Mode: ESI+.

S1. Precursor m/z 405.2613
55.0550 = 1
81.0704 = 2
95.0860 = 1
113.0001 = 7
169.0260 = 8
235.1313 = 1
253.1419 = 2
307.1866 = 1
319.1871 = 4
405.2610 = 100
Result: Fragments with one fitting formula: 95.0860 C7H11+, 81.0704 C6H9+. Formula: undetermined. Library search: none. Energy setting: 27.5.

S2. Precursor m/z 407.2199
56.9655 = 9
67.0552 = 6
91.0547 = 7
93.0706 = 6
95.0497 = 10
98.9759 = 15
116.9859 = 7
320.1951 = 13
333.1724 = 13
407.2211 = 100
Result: Best ion formula, uncertain: C24H32NaO4+. Energy setting: 27.5.

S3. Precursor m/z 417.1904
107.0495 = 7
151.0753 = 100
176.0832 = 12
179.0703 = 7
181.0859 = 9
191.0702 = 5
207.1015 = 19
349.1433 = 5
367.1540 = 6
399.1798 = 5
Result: Tentatively COc1ccc(CC2C(=O)OCC2Cc2cc(OC)c(OC)c(OC)c2)cc1OC or a related isomer (C23H28O7, [M+H]+). Likely class: Furanoid lignans. Energy setting: 27.5.
Peak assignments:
- 107.0495: C7H7O+
- 151.0753: C9H11O2+
- 176.0832: C11H12O2+•
- 179.0703: C10H11O3+
- 181.0859: C10H13O3+
- 191.0702: C11H11O3+
- 207.1015: C12H15O3+
- 349.1433: C22H21O4+ (CH8O3 lost)
- 367.1540: C22H23O5+ (CH6O2 lost)
- 399.1798: C23H27O6+ (H2O lost)
Structure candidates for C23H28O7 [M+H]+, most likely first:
- COc1ccc(CC2C(=O)OCC2Cc2cc(OC)c(OC)c(OC)c2)cc1OC: 40%
- something else: 60%

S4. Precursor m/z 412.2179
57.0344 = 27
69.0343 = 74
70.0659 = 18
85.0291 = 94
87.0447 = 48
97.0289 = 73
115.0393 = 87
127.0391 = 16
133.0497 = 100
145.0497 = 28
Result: Tentatively CC(C)=CCCOC1OC(COC2OCC(O)(CO)C2O)C(O)C(O)C1O or a related isomer (C17H30O10, [M+NH4]+). Likely class: Fatty Acyls. Energy setting: 27.5.
Peak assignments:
- 57.0344: C3H5O+
- 69.0343: C4H5O+
- 85.0291: C4H5O2+
- 87.0447: C4H7O2+
- 97.0289: C5H5O2+
- 115.0393: C5H7O3+
- 127.0391: C6H7O3+
- 133.0497: C5H9O4+
- 145.0497: C6H9O4+

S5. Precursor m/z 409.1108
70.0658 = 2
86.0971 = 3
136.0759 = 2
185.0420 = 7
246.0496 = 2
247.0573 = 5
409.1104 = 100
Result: Mass differences fit C6H10O5 to 247.0573. Fragments with one fitting formula: 136.0759 C8H10NO+, 86.0971 C5H12N+. Possible markers: 136.0759 (tyrosine immonium), 86.0971 (leucine or isoleucine immonium). Formula: undetermined. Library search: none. Energy setting: 27.5.

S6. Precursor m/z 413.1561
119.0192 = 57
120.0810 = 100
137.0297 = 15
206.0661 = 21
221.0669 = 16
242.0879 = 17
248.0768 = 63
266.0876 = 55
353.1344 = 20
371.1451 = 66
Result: Mass differences fit C2H2O to 371.1451, C2H4O2 to 353.1344. Fragments with one fitting formula: 120.0810 C8H10N+. Possible markers: 120.0810 (phenylalanine immonium). Ranked ion formulas (unconfirmed): C18H25N2O9+ (67% of fragment height). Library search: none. Energy setting: 27.5.

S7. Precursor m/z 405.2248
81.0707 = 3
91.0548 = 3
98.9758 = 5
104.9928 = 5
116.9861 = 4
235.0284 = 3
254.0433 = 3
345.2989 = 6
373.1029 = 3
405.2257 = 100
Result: Fragments with one fitting formula: 91.0548 C7H7+. Possible markers: 91.0548 (benzyl or tropylium). Formula: undetermined. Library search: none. Energy setting: 27.5.

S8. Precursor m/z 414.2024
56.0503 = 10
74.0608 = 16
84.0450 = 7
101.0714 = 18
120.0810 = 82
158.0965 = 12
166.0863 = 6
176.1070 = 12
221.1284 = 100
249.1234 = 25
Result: Likely Thr-Phe-Phe, CC(O)C(N)C(=O)NC(Cc1ccccc1)C(=O)NC(Cc1ccccc1)C(=O)O or a close isomer (C22H27N3O5, [M+H]+). Likely class: Polypeptides. Energy setting: 27.5.
Peak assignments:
- 56.0503: C3H6N+
- 74.0608: C3H8NO+
- 84.0450: C4H6NO+
- 101.0714: C4H9N2O+
- 120.0810: C8H10N+
- 158.0965: C11H12N+
- 166.0863: C9H12NO2+
- 176.1070: C11H14NO+
- 221.1284: C12H17N2O2+
- 249.1234: C13H17N2O3+
Structure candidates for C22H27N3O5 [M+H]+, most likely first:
- Thr-Phe-Phe, CC(O)C(N)C(=O)NC(Cc1ccccc1)C(=O)NC(Cc1ccccc1)C(=O)O: 73%
- something else: 27%

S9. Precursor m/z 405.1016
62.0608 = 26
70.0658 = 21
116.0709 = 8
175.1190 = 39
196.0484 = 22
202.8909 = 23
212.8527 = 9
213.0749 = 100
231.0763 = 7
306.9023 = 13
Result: Fragments with one fitting formula: 116.0709 C5H10NO2+. Formula: undetermined. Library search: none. Energy setting: 27.5.

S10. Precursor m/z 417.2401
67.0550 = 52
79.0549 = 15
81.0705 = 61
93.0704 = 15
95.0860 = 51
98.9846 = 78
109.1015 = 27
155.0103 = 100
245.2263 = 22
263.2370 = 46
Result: Best ion formula, uncertain: C21H38O6P+. Energy setting: 27.5.
Peak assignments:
- 67.0550: C5H7+
- 79.0549: C6H7+
- 81.0705: C6H9+
- 93.0704: C7H9+
- 95.0860: C7H11+
- 98.9846: H4O4P+
- 109.1015: C8H13+
- 155.0103: C3H8O5P+
- 245.2263: C18H29+
- 263.2370: C18H31O+
Structure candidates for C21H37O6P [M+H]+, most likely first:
- CPA(18:2(9Z,12Z)/0:0), CCCCCC=CCC=CCCCCCCCC(=O)OCC1COP(=O)(O)O1: 43%
- something else: 57%

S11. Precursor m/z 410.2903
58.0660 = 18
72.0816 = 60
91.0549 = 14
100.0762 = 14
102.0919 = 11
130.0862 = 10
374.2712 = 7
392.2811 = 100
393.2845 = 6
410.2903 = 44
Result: Likely formula C23H39NO5 ([M+H]+, ion C23H40NO5+). Energy setting: 27.5.
Peak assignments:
- 58.0660: C3H8N+
- 72.0816: C4H10N+
- 91.0549: C7H7+
- 100.0762: C5H10NO+
- 102.0919: C5H12NO+
- 130.0862: C6H12NO2+
- 392.2811: C23H38NO4+ (H2O lost)
- 410.2903: precursor

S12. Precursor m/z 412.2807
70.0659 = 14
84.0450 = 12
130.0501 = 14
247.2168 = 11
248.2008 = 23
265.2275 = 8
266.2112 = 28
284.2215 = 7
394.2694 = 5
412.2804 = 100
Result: Likely formula C21H37N3O5 ([M+H]+, ion C21H38N3O5+). Likely class: Carboxylic acids and derivatives. Energy setting: 27.5.
Peak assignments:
- 70.0659: C4H8N+
- 84.0450: C4H6NO+
- 130.0501: C5H8NO3+
- 247.2168: C16H27N2+
- 248.2008: C16H26NO+
- 265.2275: C16H29N2O+
- 266.2112: C16H28NO2+
- 284.2215: C16H30NO3+
- 394.2694: C21H36N3O4+ (H2O lost)
- 412.2804: precursor

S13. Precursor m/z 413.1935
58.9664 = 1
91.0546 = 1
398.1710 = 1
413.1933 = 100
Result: Best ion formula, uncertain: C22H30NaO6+. Energy setting: 27.5.
Peak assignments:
- 91.0546: C7H7+
- 398.1710: C21H27NaO6+•
- 413.1933: precursor

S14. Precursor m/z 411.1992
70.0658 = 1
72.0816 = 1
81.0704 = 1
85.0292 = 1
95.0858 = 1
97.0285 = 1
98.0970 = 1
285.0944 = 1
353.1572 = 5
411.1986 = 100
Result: Fragments with one fitting formula: 98.0970 C6H12N+, 97.0285 C5H5O2+, 95.0858 C7H11+, 81.0704 C6H9+. Formula: undetermined. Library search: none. Energy setting: 27.5.

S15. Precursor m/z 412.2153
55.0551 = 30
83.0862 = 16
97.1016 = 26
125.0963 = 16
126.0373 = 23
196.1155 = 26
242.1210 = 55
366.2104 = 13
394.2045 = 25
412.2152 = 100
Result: Likely formula C21H33NO5S ([M+H]+, ion C21H34NO5S+). Energy setting: 27.5.
Peak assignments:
- 55.0551: C4H7+
- 83.0862: C6H11+
- 97.1016: C7H13+
- 125.0963: C8H13O+
- 126.0373: C6H8NS+
- 196.1155: C11H18NS+
- 242.1210: C12H20NO2S+
- 366.2104: C20H32NO3S+ (CH2O2 lost)
- 394.2045: C21H32NO4S+ (H2O lost)
- 412.2152: precursor

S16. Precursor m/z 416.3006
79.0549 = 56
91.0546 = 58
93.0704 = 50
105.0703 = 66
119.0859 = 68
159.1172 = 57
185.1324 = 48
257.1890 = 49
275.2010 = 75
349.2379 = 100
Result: Best ion formula, uncertain: C22H42NO6+. Energy setting: 27.5.
Peak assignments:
- 79.0549: C6H7+
- 91.0546: C7H7+
- 93.0704: C7H9+
- 105.0703: C8H9+
- 119.0859: C9H11+
- 159.1172: C12H15+
- 185.1324: C14H17+
- 349.2379: C21H33O4+ (CH9NO2 lost)

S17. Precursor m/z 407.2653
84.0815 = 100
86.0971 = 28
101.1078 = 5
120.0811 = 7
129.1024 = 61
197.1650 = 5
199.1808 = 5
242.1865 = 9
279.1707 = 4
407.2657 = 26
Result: Likely formula C21H34N4O4 ([M+H]+, ion C21H35N4O4+). Likely class: Polypeptides. Energy setting: 27.5.
Peak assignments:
- 84.0815: C5H10N+
- 86.0971: C5H12N+
- 101.1078: C5H13N2+
- 120.0811: C8H10N+
- 129.1024: C6H13N2O+
- 197.1650: C11H21N2O+
- 199.1808: C11H23N2O+
- 242.1865: C12H24N3O2+
- 407.2657: precursor
Structure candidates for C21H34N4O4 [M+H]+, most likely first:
- Lys-Leu-Phe, CC(C)CC(NC(=O)C(N)CCCCN)C(=O)NC(Cc1ccccc1)C(=O)O: 17%
- Lys-Ile-Phe, CCC(C)C(NC(=O)C(N)CCCCN)C(=O)NC(Cc1ccccc1)C(=O)O: 12%
- Leu-Lys-Phe, CC(C)CC(N)C(=O)NC(CCCCN)C(=O)NC(Cc1ccccc1)C(=O)O: 5%
- something else: 66%

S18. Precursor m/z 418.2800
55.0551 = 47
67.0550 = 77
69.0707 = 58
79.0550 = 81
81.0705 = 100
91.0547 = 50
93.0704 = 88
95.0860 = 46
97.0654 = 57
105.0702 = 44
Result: Likely formula C21H36O7 ([M+NH4]+, ion C21H40NO7+). Energy setting: 27.5.
Peak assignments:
- 55.0551: C4H7+
- 67.0550: C5H7+
- 69.0707: C5H9+
- 79.0550: C6H7+
- 81.0705: C6H9+
- 91.0547: C7H7+
- 93.0704: C7H9+
- 95.0860: C7H11+
- 97.0654: C6H9O+
- 105.0702: C8H9+

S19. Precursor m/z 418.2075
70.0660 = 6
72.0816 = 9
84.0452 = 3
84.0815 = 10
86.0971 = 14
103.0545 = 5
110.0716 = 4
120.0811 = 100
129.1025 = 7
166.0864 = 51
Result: Fragments with one fitting formula: 129.1025 C6H13N2O+, 120.0811 C8H10N+, 103.0545 C8H7+, 86.0971 C5H12N+. Possible markers: 120.0811 (phenylalanine immonium). Formula: undetermined. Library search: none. Energy setting: 27.5.

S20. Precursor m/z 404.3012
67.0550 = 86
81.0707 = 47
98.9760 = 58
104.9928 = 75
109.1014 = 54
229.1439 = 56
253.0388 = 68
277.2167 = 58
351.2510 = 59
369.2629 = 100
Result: Best ion formula, uncertain: C21H42NO6+. Energy setting: 27.5.
Peak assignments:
- 67.0550: C5H7+
- 81.0707: C6H9+
- 109.1014: C8H13+
- 229.1439: C12H21O4+
- 277.2167: C18H29O2+
- 369.2629: C21H37O5+ (H2O + NH3 lost)

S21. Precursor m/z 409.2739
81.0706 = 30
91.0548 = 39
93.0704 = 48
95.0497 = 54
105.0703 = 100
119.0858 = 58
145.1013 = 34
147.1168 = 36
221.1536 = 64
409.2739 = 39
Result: Likely formula C27H36O3 ([M+H]+, ion C27H37O3+). Energy setting: 27.5.
Peak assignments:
- 81.0706: C6H9+
- 91.0548: C7H7+
- 93.0704: C7H9+
- 95.0497: C6H7O+
- 105.0703: C8H9+
- 119.0858: C9H11+
- 145.1013: C11H13+
- 147.1168: C11H15+
- 221.1536: C14H21O2+
- 409.2739: precursor
Structure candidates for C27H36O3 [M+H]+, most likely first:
- Apo-10'-violaxanthal, CC(C=CC=O)=CC=CC=C(C)C=CC=C(C)C=CC12OC1(C)CC(O)CC2(C)C: 23%
- CC(C=CC=O)=CC=CC=C(C)C=CC=C(C)C1C=C2C(C)(C)CC(O)CC2(C)O1 (in silico): 5%
- CC(=O)CCCC(C)(C)C(=O)C=CC(C)=CC=CC(C)=CC=CC=C(C)C=CC=O: 3%
- something else: 69%

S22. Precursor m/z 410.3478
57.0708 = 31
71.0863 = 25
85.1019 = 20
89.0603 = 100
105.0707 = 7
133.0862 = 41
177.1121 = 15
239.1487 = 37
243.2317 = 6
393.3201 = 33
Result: Tentatively 2-[2-[2-[2-(2-undecoxyethoxy)ethoxy]ethoxy]ethoxy]ethanol, CCCCCCCCCCCOCCOCCOCCOCCOCCO or a related isomer (C21H44O6, [M+NH4]+). Likely class: Organooxygen compounds. Energy setting: 27.5.
Peak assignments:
- 57.0708: C4H9+
- 71.0863: C5H11+
- 85.1019: C6H13+
- 105.0707: C8H9+
- 239.1487: C10H23O6+
Structure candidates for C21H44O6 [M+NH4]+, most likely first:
- 2-[2-[2-[2-(2-undecoxyethoxy)ethoxy]ethoxy]ethoxy]ethanol, CCCCCCCCCCCOCCOCCOCCOCCOCCO: 57%
- CC(C)CCCCCCCCOCCOCCOCCOCCOCCO: 6%
- CCCCCCCC(C)CCOCCOCCOCCOCCOCCO: 5%
- CCC(C)CCCCCCCOCCOCCOCCOCCOCCO: 5%
- something else: 27%

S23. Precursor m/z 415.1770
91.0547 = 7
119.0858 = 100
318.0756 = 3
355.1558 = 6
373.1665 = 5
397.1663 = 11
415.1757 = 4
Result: Mass differences fit H2O to 397.1663. Ranked ion formulas (unconfirmed): C24H23N4O3+ (93% of fragment height). The first would be C24H22N4O3 as [M+H]+. Under C24H23N4O3+: fragments: 397.1663 C24H21N4O2+, 373.1665 C22H21N4O2+, 355.1558 C22H19N4O+, 119.0858 C9H11+, 91.0547 C7H7+. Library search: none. Energy setting: 27.5.

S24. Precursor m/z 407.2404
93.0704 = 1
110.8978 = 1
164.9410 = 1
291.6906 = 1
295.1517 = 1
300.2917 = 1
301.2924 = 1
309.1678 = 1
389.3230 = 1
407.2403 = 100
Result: Best ion formula, uncertain: C21H36NaO6+. Energy setting: 27.5.

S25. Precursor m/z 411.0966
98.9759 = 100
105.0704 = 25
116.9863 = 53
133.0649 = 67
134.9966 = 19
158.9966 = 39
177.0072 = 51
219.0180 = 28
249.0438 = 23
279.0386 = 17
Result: Mass differences fit C6H10O5 to 249.0438. Fragments with one fitting formula: 105.0704 C8H9+. Formula: undetermined. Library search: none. Energy setting: 27.5.

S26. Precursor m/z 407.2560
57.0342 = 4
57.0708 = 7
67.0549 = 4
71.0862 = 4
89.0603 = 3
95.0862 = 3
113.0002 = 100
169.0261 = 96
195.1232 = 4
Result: Likely formula C20H39O6P ([M+H]+, ion C20H40O6P+). Likely class: Glycerophospholipids. Energy setting: 27.5.
Peak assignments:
- 57.0342: C3H5O+
- 57.0708: C4H9+
- 71.0862: C5H11+
- 113.0002: CH6O4P+
- 169.0261: C4H10O5P+
Structure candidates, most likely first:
- CCCCCCCCCCCCCCCC(=O)OCC1COP(=O)(OC)O1 as [M+H]+ (in silico): 16%
- CCCCCCCCCCCCCCCC(=O)OCC(O)COP(=O)(O)OC as [M+H-H2O]+: 9%
- something else: 75%

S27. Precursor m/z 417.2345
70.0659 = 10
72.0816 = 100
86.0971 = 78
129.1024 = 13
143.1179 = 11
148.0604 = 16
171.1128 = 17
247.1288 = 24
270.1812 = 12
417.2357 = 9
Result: Fragments with one fitting formula: 171.1128 C8H15N2O2+, 148.0604 C5H10NO4+, 143.1179 C7H15N2O+, 129.1024 C6H13N2O+, 86.0971 C5H12N+. Possible markers: 86.0971 (leucine or isoleucine immonium). Formula: undetermined. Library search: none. Energy setting: 27.5.

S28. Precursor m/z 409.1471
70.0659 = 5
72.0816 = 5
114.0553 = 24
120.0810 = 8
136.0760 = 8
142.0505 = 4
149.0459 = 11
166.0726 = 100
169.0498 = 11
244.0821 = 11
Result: Ranked ion formulas (unconfirmed): C16H21N6O7+ (83% of fragment height). The first would be C16H20N6O7 as [M+H]+. Under C16H21N6O7+: fragments: 244.0821 C10H14NO6+, 169.0498 C8H9O4+, 166.0726 C6H8N5O+, 149.0459 C6H5N4O+, 142.0505 C6H8NO3+, 136.0760 C8H10NO+, 120.0810 C8H10N+, 114.0553 C5H8NO2+, 72.0816 C4H10N+, 70.0659 C4H8N+. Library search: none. Energy setting: 27.5.

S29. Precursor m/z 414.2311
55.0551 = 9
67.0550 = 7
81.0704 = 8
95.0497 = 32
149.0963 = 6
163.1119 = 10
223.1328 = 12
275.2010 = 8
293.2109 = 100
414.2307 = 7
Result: Ranked ion formulas (unconfirmed): C21H36NO5S+ (72% of fragment height). The first would be C21H35NO5S as [M+H]+. Under C21H36NO5S+: main product ions: 293.2109 C18H29O3+, 275.2010 C18H27O2+, 223.1328 C13H19O3+, 163.1119 C11H15O+, 149.0963 C10H13O+, 95.0497 C6H7O+, 81.0704 C6H9+, 67.0550 C5H7+, 55.0551 C4H7+. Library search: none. Energy setting: 27.5.

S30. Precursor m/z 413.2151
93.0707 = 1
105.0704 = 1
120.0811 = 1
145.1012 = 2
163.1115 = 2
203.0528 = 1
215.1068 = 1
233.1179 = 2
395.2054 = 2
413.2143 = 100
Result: Mass differences fit H2O to 395.2054. Fragments with one fitting formula: 163.1115 C11H15O+, 145.1012 C11H13+, 120.0811 C8H10N+, 105.0704 C8H9+. Possible markers: 120.0811 (phenylalanine immonium). Formula: undetermined. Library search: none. Energy setting: 27.5.

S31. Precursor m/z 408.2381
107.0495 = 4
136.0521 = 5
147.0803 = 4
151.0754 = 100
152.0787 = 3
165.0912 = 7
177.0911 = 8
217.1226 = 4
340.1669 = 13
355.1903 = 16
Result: [M+NH4]+ of C22H30O6; best candidate, uncertain: 2,3-bis[(3,4-dimethoxyphenyl)methyl]butane-1,4-diol, COc1ccc(CC(CO)C(CO)Cc2ccc(OC)c(OC)c2)cc1OC. Likely class: Dibenzylbutane lignans. Energy setting: 27.5.
Peak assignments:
- 107.0495: C7H7O+
- 147.0803: C10H11O+
- 151.0754: C9H11O2+
- 165.0912: C10H13O2+
- 177.0911: C11H13O2+
- 217.1226: C14H17O2+
- 340.1669: C21H24O4+•
- 355.1903: C22H27O4+ (2 H2O + NH3 lost)
Structure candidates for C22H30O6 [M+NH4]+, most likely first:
- 2,3-bis[(3,4-dimethoxyphenyl)methyl]butane-1,4-diol, COc1ccc(CC(CO)C(CO)Cc2ccc(OC)c(OC)c2)cc1OC: 51%
- something else: 49%

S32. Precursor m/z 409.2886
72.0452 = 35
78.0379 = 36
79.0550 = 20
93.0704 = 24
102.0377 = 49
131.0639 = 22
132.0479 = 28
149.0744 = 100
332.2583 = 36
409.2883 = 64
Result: Ranked ion formulas (unconfirmed): C23H41N2O2S+ (69% of fragment height). The first would be C23H40N2O2S as [M+H]+. Under C23H41N2O2S+: fragments: 332.2583 C21H34NO2+, 149.0744 C5H13N2OS+, 132.0479 C5H10NOS+, 131.0639 C5H11N2S+, 102.0377 C4H8NS+, 93.0704 C7H9+, 79.0550 C6H7+, 78.0379 C2H8NS+, 72.0452 C3H6NO+. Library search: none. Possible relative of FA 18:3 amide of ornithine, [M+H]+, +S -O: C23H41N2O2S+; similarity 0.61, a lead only. Energy setting: 27.5.

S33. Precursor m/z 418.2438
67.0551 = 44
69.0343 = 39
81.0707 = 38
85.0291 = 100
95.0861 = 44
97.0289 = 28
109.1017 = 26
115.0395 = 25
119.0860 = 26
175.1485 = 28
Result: Best ion formula, uncertain: C20H36NO8+. Energy setting: 27.5.
Peak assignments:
- 67.0551: C5H7+
- 69.0343: C4H5O+
- 81.0707: C6H9+
- 85.0291: C4H5O2+
- 95.0861: C7H11+
- 97.0289: C5H5O2+
- 109.1017: C8H13+
- 115.0395: C5H7O3+
- 119.0860: C9H11+
- 175.1485: C13H19+

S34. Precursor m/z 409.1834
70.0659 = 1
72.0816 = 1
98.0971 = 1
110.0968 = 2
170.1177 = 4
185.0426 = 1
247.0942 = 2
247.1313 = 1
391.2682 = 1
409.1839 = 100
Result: Mass differences fit C6H10O5 to 247.1313. Fragments with one fitting formula: 170.1177 C9H16NO2+, 110.0968 C7H12N+, 98.0971 C6H12N+. Formula: undetermined. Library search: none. Energy setting: 27.5.

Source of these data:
Organism listed for the study: Pinellia ternata
MS platform: Q Exactive
Title: Reference metabolome of Pinellia ternata, several tissues, redundant spectra removed
